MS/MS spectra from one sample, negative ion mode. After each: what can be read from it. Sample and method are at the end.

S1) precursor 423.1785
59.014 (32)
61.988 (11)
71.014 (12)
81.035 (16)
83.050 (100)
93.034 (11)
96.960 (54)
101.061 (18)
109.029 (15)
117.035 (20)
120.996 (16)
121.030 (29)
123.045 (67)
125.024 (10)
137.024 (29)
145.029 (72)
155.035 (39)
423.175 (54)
By mass alone: 81.035 C5H5O-, 71.014 C3H3O2-, 59.014 C2H3O2-. CE 27.5.

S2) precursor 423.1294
59.014 (11) <C2H3O2->
71.014 (12) <C3H3O2->
89.024 (3)
101.024 (4) <C4H5O3->
113.024 (2)
117.035 (15) <C8H5O->
119.050 (5) <C8H7O->
121.029 (100) <C7H5O2->
122.033 (4)
135.045 (86) <C8H7O2->
136.048 (4)
145.029 (66) <C9H5O2->
146.033 (3)
146.082 (4)
163.040 (15) <C9H7O3->
223.061 (2)
277.123 (4)
423.129 (37) <C20H23O10- (precursor)>
C20H23O10-; most likely C20H24O10 as [M-H]-. No structure assigned. CE 27.5.

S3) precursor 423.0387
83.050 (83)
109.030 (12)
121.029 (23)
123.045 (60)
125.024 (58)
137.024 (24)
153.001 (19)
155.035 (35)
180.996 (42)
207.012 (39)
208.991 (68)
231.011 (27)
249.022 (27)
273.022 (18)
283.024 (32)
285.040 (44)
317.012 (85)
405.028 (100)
Precursor loses H2O to 405.028. Tentative formulas, best first: C18H15O10S- (96% of fragment height). The first would be C18H16O10S as [M-H]-. Under C18H15O10S-: peaks explained: 405.028 C18H13O9S-, 317.012 C15H9O6S-, 285.040 C15H9O6-, 273.022 C14H9O4S-, 249.022 C12H9O4S-, 208.991 C9H5O4S-, 207.012 C10H7O3S-, 180.996 C8H5O3S-, 155.035 C7H7O4-, 153.001 C7H5O2S-, 137.024 C7H5O3-, 125.024 C6H5O3-, 123.045 C7H7O2-, 121.029 C7H5O2-, 109.030 C6H5O2-, 83.050 C5H7O-. CE 27.5.

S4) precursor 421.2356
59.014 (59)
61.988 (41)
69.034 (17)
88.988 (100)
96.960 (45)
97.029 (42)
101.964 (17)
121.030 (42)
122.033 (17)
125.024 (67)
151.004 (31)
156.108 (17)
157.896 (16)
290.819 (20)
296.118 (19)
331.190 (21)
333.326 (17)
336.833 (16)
By mass alone: 59.014 C2H3O2-. Tentative formulas, best first: C22H33N2O6- (59% of fragment height). CE 27.5.

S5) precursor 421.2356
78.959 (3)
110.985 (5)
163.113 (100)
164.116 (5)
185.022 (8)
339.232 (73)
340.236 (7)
Tentative formulas, best first: C20H38O7P- (82% of fragment height). The first would be C20H39O7P as [M-H]-. Under C20H38O7P-: peaks explained: 339.232 C16H36O5P-, 185.022 C4H10O6P-, 163.113 C11H15O-, 110.985 CH4O4P-. CE 27.5.

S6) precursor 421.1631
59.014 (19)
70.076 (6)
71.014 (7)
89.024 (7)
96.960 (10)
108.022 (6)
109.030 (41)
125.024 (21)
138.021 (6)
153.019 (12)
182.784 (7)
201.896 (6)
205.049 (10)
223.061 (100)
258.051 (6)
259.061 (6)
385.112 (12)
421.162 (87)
By mass alone: 109.030 C6H5O2-, 89.024 C3H5O3-, 71.014 C3H3O2-, 59.014 C2H3O2-. Tentative formulas, best first: C20H25N2O8- (70% of fragment height). CE 27.5.

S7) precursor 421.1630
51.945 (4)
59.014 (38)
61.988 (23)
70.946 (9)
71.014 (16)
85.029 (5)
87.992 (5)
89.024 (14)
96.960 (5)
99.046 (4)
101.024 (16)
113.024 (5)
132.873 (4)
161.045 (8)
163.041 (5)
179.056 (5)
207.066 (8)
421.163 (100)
By mass alone: 113.024 C5H5O3-, 101.024 C4H5O3-, 99.046 C5H7O2-, 89.024 C3H5O3-, 85.029 C4H5O2-, 71.014 C3H3O2-, 59.014 C2H3O2-. Often a marker: 89.024 (lactate); isomers are possible. Tentative formulas, best first: C20H25N2O8- (77% of fragment height). CE 27.5.

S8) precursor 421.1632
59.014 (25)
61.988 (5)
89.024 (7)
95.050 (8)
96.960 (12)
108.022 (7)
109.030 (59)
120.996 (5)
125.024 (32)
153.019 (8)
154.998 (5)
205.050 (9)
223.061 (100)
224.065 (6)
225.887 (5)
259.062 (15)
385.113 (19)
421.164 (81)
By mass alone: 95.050 C6H7O-, 89.024 C3H5O3-, 59.014 C2H3O2-. Tentative formulas, best first: C20H25N2O8- (79% of fragment height). CE 27.5.

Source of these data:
Source given for the study: Salix chienii
Instrument: Q Exactive
Title: Reference metabolome of Salix chienii, several tissues, redundant spectra removed
